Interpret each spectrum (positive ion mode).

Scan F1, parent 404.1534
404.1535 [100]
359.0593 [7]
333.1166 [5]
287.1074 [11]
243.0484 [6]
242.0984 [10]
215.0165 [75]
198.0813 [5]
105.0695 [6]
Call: Likely formula C15H27NO10 ([M+Na]+, ion C15H27NNaO10+). A better scan would help confirm this. Elutes at 0.8 min.
Fragment ions: m/z 404.1535 C15H27NNaO10+ precursor; m/z 287.1074 C11H20NaO7+; m/z 243.0484 C8H12NaO7+; m/z 242.0984 C9H17NNaO5+; m/z 105.0695 C8H9+
Structure candidates for C15H27NO10 [M+Na]+, most likely first: CC(C)(COC1OC(CO)C(O)C(O)C1O)C(O)C(=O)NCCC(=O)O: 14%; something else: 86%

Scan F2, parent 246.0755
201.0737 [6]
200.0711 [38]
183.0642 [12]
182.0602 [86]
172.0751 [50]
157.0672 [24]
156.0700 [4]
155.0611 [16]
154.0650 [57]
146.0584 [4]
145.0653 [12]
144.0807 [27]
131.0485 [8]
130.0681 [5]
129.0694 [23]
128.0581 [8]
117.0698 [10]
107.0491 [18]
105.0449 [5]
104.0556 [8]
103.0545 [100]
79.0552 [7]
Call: Tentatively 2-(2,5-dioxopyrrol-1-yl)-3-phenylpropanoic acid, O=C(O)C(Cc1ccccc1)N1C(=O)C=CC1=O (C13H11NO4, [M+H]+). Elutes at 1.0 min.
Fragment ions: m/z 200.0711 C12H10NO2+; m/z 182.0602 C12H8NO+; m/z 172.0751 C11H10NO+; m/z 154.0650 C11H8N+; m/z 146.0584 C9H8NO+; m/z 145.0653 C10H9O+; m/z 144.0807 C10H10N+; m/z 131.0485 C9H7O+; m/z 129.0694 C10H9+; m/z 117.0698 C9H9+; m/z 107.0491 C7H7O+; m/z 103.0545 C8H7+; m/z 79.0552 C6H7+
Structure candidates for C13H11NO4 [M+H]+, most likely first: 2-(2,5-dioxopyrrol-1-yl)-3-phenylpropanoic acid, O=C(O)C(Cc1ccccc1)N1C(=O)C=CC1=O: 54%; CC1(C(=O)O)C=CC=C(N2C(=O)C=CC2=O)C=C1: 5%; something else: 41%

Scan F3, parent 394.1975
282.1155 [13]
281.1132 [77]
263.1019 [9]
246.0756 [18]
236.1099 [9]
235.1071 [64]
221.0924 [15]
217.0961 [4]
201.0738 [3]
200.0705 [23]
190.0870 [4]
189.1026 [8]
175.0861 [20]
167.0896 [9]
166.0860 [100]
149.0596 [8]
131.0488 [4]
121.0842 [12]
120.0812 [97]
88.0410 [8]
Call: [M+H]+ of C19H27N3O6; a weak lead is Leu-Asp-Phe, CC(C)CC(N)C(=O)NC(CC(=O)O)C(=O)NC(Cc1ccccc1)C(=O)O or something close to it. Elutes at 1.1 min.
Fragment ions: m/z 281.1132 C13H17N2O5+; m/z 263.1019 C13H15N2O4+; m/z 246.0756 C13H12NO4+; m/z 235.1071 C12H15N2O3+; m/z 221.0924 C11H13N2O3+; m/z 217.0961 C12H13N2O2+; m/z 200.0705 C12H10NO2+; m/z 189.1026 C11H13N2O+; m/z 175.0861 C10H11N2O+; m/z 166.0860 C9H12NO2+; m/z 149.0596 C9H9O2+; m/z 120.0812 C8H10N+; m/z 88.0410 C3H6NO2+
Structure candidates for C19H27N3O6 [M+H]+, most likely first: Asp-Leu-Phe, CC(C)CC(NC(=O)C(N)CC(=O)O)C(=O)NC(Cc1ccccc1)C(=O)O: 23%; Leu-Asp-Phe, CC(C)CC(N)C(=O)NC(CC(=O)O)C(=O)NC(Cc1ccccc1)C(=O)O: 9%; Asp-Phe-Leu, CC(C)CC(NC(=O)C(Cc1ccccc1)NC(=O)C(N)CC(=O)O)C(=O)O: 6%; Asp-Phe-Ile, CCC(C)C(NC(=O)C(Cc1ccccc1)NC(=O)C(N)CC(=O)O)C(=O)O: 4%; something else: 58%

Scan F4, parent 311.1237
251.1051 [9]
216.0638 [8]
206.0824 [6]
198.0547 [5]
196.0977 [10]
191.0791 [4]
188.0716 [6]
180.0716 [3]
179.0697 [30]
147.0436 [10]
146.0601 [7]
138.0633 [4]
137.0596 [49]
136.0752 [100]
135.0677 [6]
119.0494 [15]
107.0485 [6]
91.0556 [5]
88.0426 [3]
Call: [M+H]+ of C14H18N2O6; a weak lead is COC(=O)C(Cc1ccc(O)cc1)NC(=O)C(N)CC(=O)O or something close to it. Likely class: Carboxylic acids and derivatives. Elutes at 1.3 min.
Fragment ions: m/z 251.1051 C12H15N2O4+; m/z 216.0638 C12H10NO3+; m/z 206.0824 C11H12NO3+; m/z 198.0547 C12H8NO2+; m/z 196.0977 C10H14NO3+; m/z 188.0716 C11H10NO2+; m/z 179.0697 C10H11O3+; m/z 147.0436 C9H7O2+; m/z 146.0601 C9H8NO+; m/z 137.0596 C8H9O2+; m/z 136.0752 C8H10NO+; m/z 119.0494 C8H7O+; m/z 107.0485 C7H7O+; m/z 91.0556 C7H7+
Structure candidates for C14H18N2O6 [M+H]+, most likely first: COC(=O)C(Cc1ccc(O)cc1)NC(=O)C(N)CC(=O)O: 42%; something else: 58%

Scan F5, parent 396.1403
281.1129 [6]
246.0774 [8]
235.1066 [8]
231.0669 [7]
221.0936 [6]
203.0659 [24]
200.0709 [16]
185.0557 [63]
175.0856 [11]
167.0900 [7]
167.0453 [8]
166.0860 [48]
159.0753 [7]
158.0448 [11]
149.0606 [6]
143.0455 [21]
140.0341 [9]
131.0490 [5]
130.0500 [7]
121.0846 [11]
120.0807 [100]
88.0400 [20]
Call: [M+H]+ of C17H21N3O8; a weak lead is Asp-Asp-Phe, NC(CC(=O)O)C(=O)NC(CC(=O)O)C(=O)NC(Cc1ccccc1)C(=O)O or something close to it. Likely class: Polypeptides. Elutes at 1.3 min.
Fragment ions: m/z 281.1129 C13H17N2O5+; m/z 246.0774 C13H12NO4+; m/z 235.1066 C12H15N2O3+; m/z 231.0669 C13H11O4+; m/z 221.0936 C11H13N2O3+; m/z 203.0659 C7H11N2O5+; m/z 200.0709 C12H10NO2+; m/z 185.0557 C7H9N2O4+; m/z 175.0856 C10H11N2O+; m/z 167.0453 C7H7N2O3+; m/z 166.0860 C9H12NO2+; m/z 159.0753 C6H11N2O3+; m/z 158.0448 C6H8NO4+; m/z 149.0606 C9H9O2+; m/z 143.0455 C5H7N2O3+; m/z 140.0341 C6H6NO3+; m/z 131.0490 C9H7O+; m/z 130.0500 C5H8NO3+; m/z 120.0807 C8H10N+; m/z 88.0400 C3H6NO2+
Structure candidates for C17H21N3O8 [M+H]+, most likely first: Asp-Asp-Phe, NC(CC(=O)O)C(=O)NC(CC(=O)O)C(=O)NC(Cc1ccccc1)C(=O)O: 62%; something else: 38%

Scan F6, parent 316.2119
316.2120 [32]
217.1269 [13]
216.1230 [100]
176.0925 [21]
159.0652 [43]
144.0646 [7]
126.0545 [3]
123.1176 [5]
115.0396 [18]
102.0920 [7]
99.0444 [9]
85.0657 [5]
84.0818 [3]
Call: Tentatively COC(=O)CCC(=O)OCCN1C(C)(C)CC(O)CC1(C)C (C16H29NO5, [M+H]+). Elutes at 1.5 min.
Fragment ions: m/z 316.2120 C16H30NO5+ precursor; m/z 216.1230 C10H18NO4+; m/z 176.0925 C7H14NO4+; m/z 159.0652 C7H11O4+; m/z 144.0646 C6H10NO3+; m/z 123.1176 C9H15+; m/z 115.0396 C5H7O3+; m/z 102.0920 C5H12NO+; m/z 99.0444 C5H7O2+; m/z 85.0657 C5H9O+
Structure candidates for C16H29NO5 [M+H]+, most likely first: COC(=O)CCC(=O)OCCN1C(C)(C)CC(O)CC1(C)C: 56%; C=C(CC(=O)OC)OOCCN1C(C)(C)CC(O)CC1(C)C: 6%; COC(=O)CCC(=O)OCCN1C(C)(C)CCC(O)C1(C)C: 3%; something else: 35%

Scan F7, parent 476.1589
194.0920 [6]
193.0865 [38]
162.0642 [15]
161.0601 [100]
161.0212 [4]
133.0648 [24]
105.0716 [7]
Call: Ion formula probably C20H30NO10S+. Elutes at 1.8 min.
Fragment ions: m/z 193.0865 C11H13O3+; m/z 161.0601 C10H9O2+; m/z 133.0648 C9H9O+

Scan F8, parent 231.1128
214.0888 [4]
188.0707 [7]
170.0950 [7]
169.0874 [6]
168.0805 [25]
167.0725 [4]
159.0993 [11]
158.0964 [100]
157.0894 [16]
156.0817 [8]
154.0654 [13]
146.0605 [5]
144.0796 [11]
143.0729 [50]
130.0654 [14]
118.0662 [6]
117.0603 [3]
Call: Likely Tetrahydroharman-3-carboxylic acid, CC1NC(C(=O)O)Cc2c1[nH]c1ccccc21 (C13H14N2O2, [M+H]+). Likely class: Harmala alkaloids. Elutes at 1.9 min.
Fragment ions: m/z 214.0888 C13H12NO2+; m/z 188.0707 C11H10NO2+; m/z 170.0950 C12H12N+; m/z 168.0805 C12H10N+; m/z 158.0964 C11H12N+; m/z 156.0817 C11H10N+; m/z 154.0654 C11H8N+; m/z 146.0605 C9H8NO+; m/z 144.0796 C10H10N+; m/z 130.0654 C9H8N+ indolylmethyl (quinolinium); m/z 118.0662 C8H8N+
Structure candidates for C13H14N2O2 [M+H]+, most likely first: Tetrahydroharman-3-carboxylic acid, CC1NC(C(=O)O)Cc2c1[nH]c1ccccc21: 73%; CC1c2c([nH]c3ccccc23)CNC1C(=O)O: 4%; something else: 23%

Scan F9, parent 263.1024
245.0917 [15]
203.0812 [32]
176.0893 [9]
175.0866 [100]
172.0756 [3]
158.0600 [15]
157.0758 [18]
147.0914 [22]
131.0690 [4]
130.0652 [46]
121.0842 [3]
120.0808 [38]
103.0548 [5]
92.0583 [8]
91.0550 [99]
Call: [M+H]+ of C13H14N2O4; probably O=C(O)CC1NC(=O)C(Cc2ccccc2)NC1=O or a near isomer. Likely class: Carboxylic acids and derivatives. Elutes at 2.0 min.
Fragment ions: m/z 245.0917 C13H13N2O3+; m/z 203.0812 C11H11N2O2+; m/z 175.0866 C10H11N2O+; m/z 158.0600 C10H8NO+; m/z 157.0758 C10H9N2+; m/z 147.0914 C9H11N2+; m/z 130.0652 C9H8N+; m/z 120.0808 C8H10N+; m/z 103.0548 C8H7+; m/z 91.0550 C7H7+
Structure candidates for C13H14N2O4 [M+H]+, most likely first: O=C(O)CC1NC(=O)C(Cc2ccccc2)NC1=O: 71%; 6-amino-3-benzyl-1,4-oxazocane-2,5,8-trione, NC1CC(=O)OC(=O)C(Cc2ccccc2)NC1=O: 4%; something else: 25%

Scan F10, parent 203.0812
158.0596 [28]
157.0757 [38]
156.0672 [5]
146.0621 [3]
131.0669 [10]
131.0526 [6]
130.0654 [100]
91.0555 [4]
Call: Likely formula C11H10N2O2 ([M+H]+, ion C11H11N2O2+). Elutes at 2.0 min.
Fragment ions: m/z 158.0596 C10H8NO+; m/z 157.0757 C10H9N2+; m/z 130.0654 C9H8N+

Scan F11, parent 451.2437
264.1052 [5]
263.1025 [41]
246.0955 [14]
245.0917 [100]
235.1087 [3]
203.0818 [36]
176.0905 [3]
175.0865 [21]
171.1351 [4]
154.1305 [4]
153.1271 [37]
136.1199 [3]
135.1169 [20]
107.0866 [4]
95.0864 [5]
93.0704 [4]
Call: Ion formula probably C23H35N2O7+. Elutes at 2.1 min.
Fragment ions: m/z 263.1025 C13H15N2O4+; m/z 245.0917 C13H13N2O3+; m/z 203.0818 C11H11N2O2+; m/z 175.0865 C10H11N2O+; m/z 153.1271 C10H17O+; m/z 135.1169 C10H15+; m/z 95.0864 C7H11+

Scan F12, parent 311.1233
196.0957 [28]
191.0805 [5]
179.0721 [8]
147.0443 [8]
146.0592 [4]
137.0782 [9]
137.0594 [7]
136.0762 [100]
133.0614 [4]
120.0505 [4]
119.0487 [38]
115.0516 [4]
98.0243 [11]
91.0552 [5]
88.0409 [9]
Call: [M+H]+ of C14H18N2O6; a weak lead is COC(=O)C(Cc1ccc(O)cc1)NC(=O)C(N)CC(=O)O or something close to it. Likely class: Carboxylic acids and derivatives. Elutes at 2.2 min.
Fragment ions: m/z 196.0957 C10H14NO3+; m/z 191.0805 C10H11N2O2+; m/z 179.0721 C10H11O3+; m/z 147.0443 C9H7O2+; m/z 137.0594 C8H9O2+; m/z 136.0762 C8H10NO+; m/z 133.0614 C4H9N2O3+; m/z 119.0487 C8H7O+; m/z 98.0243 C4H4NO2+; m/z 91.0552 C7H7+; m/z 88.0409 C3H6NO2+
Structure candidates for C14H18N2O6 [M+H]+, most likely first: COC(=O)C(Cc1ccc(O)cc1)NC(=O)C(N)CC(=O)O: 35%; something else: 65%

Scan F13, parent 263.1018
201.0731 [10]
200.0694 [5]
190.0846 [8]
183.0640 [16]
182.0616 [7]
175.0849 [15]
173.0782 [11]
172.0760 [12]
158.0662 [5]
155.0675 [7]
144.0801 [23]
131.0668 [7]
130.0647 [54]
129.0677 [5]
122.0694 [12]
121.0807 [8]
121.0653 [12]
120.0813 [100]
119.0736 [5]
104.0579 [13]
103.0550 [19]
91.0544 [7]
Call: Ion formula probably C13H15N2O4+. Likely class: Carboxylic acids and derivatives. Elutes at 2.7 min.
Fragment ions: m/z 200.0694 C12H10NO2+; m/z 190.0846 C11H12NO2+; m/z 183.0640 C9H11O4+; m/z 182.0616 C12H8NO+; m/z 172.0760 C11H10NO+; m/z 144.0801 C10H10N+; m/z 130.0647 C9H8N+; m/z 129.0677 C5H9N2O2+; m/z 121.0653 C8H9O+; m/z 120.0813 C8H10N+; m/z 103.0550 C8H7+; m/z 91.0544 C7H7+
Structure candidates, most likely first: O=C(O)CC1NC(=O)C(Cc2ccccc2)NC1=O as [M+H]+: 26%; Asp-Phe, NC(CC(=O)O)C(=O)NC(Cc1ccccc1)C(=O)O as [M+H-H2O]+: 7%; something else: 67%

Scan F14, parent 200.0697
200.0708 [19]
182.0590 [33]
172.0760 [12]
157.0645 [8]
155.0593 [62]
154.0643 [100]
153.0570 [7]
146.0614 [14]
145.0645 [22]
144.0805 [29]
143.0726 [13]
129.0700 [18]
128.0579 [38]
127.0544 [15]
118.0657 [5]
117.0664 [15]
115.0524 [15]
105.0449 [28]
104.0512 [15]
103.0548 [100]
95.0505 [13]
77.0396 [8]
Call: Tentatively 1-(2-phenylethenyl)pyrrole-2,5-dione, O=C1C=CC(=O)N1C=Cc1ccccc1 (C12H9NO2, [M+H]+). Elutes at 2.8 min.
Fragment ions: m/z 200.0708 C12H10NO2+ precursor; m/z 182.0590 C12H8NO+; m/z 172.0760 C11H10NO+; m/z 154.0643 C11H8N+; m/z 146.0614 C9H8NO+; m/z 145.0645 C10H9O+; m/z 144.0805 C10H10N+; m/z 129.0700 C10H9+; m/z 127.0544 C10H7+; m/z 118.0657 C8H8N+; m/z 104.0512 C7H6N+; m/z 103.0548 C8H7+; m/z 95.0505 C6H7O+; m/z 77.0396 C6H5+
Structure candidates for C12H9NO2 [M+H]+, most likely first: 1-(2-phenylethenyl)pyrrole-2,5-dione, O=C1C=CC(=O)N1C=Cc1ccccc1: 56%; 1-(7-bicyclo[4.2.0]octa-1,3,5-trienyl)pyrrole-2,5-dione, O=C1C=CC(=O)N1C1Cc2ccccc21: 10%; something else: 34%

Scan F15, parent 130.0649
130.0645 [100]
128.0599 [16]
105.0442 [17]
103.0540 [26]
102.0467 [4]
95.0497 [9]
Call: Ion formula C9H8N+; adduct and structure open. Elutes at 2.8 min.

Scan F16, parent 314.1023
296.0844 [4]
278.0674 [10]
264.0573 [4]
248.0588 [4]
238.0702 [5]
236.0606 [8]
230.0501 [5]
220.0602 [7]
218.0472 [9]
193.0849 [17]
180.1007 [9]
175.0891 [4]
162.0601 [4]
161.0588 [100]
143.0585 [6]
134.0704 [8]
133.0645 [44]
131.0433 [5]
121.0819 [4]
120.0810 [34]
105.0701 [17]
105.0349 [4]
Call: Tentatively S-sinapyl-cysteine, COc1cc(C=CCSCC(N)C(=O)O)cc(OC)c1O (C14H19NO5S, [M+H]+). Elutes at 3.1 min.
Fragment ions: m/z 238.0702 C11H12NO5+; m/z 236.0606 C8H14NO5S+; m/z 230.0501 C9H12NO4S+; m/z 220.0602 C11H10NO4+; m/z 193.0849 C11H13O3+; m/z 180.1007 C10H14NO2+; m/z 161.0588 C10H9O2+; m/z 133.0645 C9H9O+; m/z 120.0810 C8H10N+; m/z 105.0701 C8H9+; m/z 105.0349 C7H5O+
Structure candidates for C14H19NO5S [M+H]+, most likely first: S-sinapyl-cysteine, COc1cc(C=CCSCC(N)C(=O)O)cc(OC)c1O: 70%; COc1cc(C=CCNC(CS)C(=O)O)cc(OC)c1O: 6%; something else: 24%

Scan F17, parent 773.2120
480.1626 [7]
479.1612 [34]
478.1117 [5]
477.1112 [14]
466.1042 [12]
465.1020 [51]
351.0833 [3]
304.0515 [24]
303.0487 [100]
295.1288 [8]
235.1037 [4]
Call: [M+H]+ of C33H40O21; a weak lead is CC1OC(OCC2OC(Oc3cc(O)c4c(=O)c(OC5OC(CO)C(O)C(O)C5O)c(-c5ccc(O)c(O)c5)oc4c3)C(O)C(O)C2O)C(O)C(O)C1O or something close to it. Likely class: Flavonoids. Elutes at 3.2 min.
Fragment ions: m/z 479.1612 C16H31O16+; m/z 477.1112 C15H25O17+; m/z 465.1020 C21H21O12+; m/z 303.0487 C15H11O7+

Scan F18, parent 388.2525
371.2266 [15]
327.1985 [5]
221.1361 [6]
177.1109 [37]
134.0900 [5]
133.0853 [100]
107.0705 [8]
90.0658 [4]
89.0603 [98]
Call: Likely Octaethylene glycol, OCCOCCOCCOCCOCCOCCOCCOCCO (C16H34O9, [M+NH4]+). Likely class: Organooxygen compounds. Elutes at 3.3 min.
Fragment ions: m/z 371.2266 C16H35O9+; m/z 327.1985 C14H31O8+ from *OCCOCCOCCOCCOCCOCCOCCO; m/z 107.0705 C4H11O3+ from *OCCOCCO; m/z 89.0603 C4H9O2+ from *CCOCCO
Structure candidates for C16H34O9 [M+NH4]+, most likely first: Octaethylene glycol, OCCOCCOCCOCCOCCOCCOCCOCCO: 89%; something else: 11%

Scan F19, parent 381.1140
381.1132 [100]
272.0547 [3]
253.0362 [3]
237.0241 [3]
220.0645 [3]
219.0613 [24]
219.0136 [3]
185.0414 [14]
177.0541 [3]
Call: [M+Na]+ of C16H22O9; a weak lead is COc1cc(C(C)=O)cc(OC)c1OC1OC(CO)C(O)C(O)C1O or something close to it. Likely class: Organooxygen compounds. Elutes at 3.4 min.
Fragment ions: m/z 381.1132 C16H22NaO9+ precursor; m/z 253.0362 C11H9O7+; m/z 219.0613 C10H12NaO4+; m/z 185.0414 C6H10NaO5+
Structure candidates for C16H22O9 [M+Na]+, most likely first: COc1cc(C(C)=O)cc(OC)c1OC1OC(CO)C(O)C(O)C1O: 16%; something else: 84%

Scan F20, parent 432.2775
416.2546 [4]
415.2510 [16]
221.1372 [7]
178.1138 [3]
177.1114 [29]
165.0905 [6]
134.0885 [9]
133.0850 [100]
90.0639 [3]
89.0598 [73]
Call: Likely Nonaethylene glycol, OCCOCCOCCOCCOCCOCCOCCOCCOCCO (C18H38O10, [M+NH4]+). Likely class: Organooxygen compounds. Elutes at 3.5 min.
Fragment ions: m/z 415.2510 C18H39O10+; m/z 221.1372 C10H21O5+ from *CCOCCOCCOCCOCCO; m/z 165.0905 C10H13O2+; m/z 89.0598 C4H9O2+ from *CCOCCO
Structure candidates for C18H38O10 [M+NH4]+, most likely first: Nonaethylene glycol, OCCOCCOCCOCCOCCOCCOCCOCCOCCO: 79%; something else: 21%

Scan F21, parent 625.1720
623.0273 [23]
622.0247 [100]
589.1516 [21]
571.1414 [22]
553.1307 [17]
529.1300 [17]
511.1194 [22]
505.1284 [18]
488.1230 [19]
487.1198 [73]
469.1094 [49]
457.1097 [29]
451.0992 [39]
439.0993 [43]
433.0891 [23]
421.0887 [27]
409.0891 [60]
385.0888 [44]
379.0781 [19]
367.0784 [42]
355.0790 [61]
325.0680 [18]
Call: Ion formula C28H33O16+; adduct and structure open. Some main peaks are unassigned, so the spectrum may be mixed. Elutes at 3.5 min.

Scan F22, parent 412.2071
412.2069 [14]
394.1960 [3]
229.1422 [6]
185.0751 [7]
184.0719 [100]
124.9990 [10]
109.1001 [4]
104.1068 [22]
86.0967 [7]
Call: Tentatively the lipid LPC 9:1;O (C17H34NO8P, [M+H]+). Elutes at 3.5 min.
Fragment ions: m/z 412.2069 C17H35NO8P+ precursor; m/z 229.1422 C12H21O4+; m/z 184.0719 C5H15NO4P+; m/z 124.9990 C2H6O4P+; m/z 109.1001 C8H13+; m/z 104.1068 C5H14NO+; m/z 86.0967 C5H12N+

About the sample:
Source given for the study: food metagenome
Acquired on: maXis
Method: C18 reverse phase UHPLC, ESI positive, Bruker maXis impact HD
Setting: liquid
Material: beverage
Food category: beverage_nonalcoholic
Extract: ethanol-water (9:1)
Study: GFOP - Food - Beverage - Data set 1
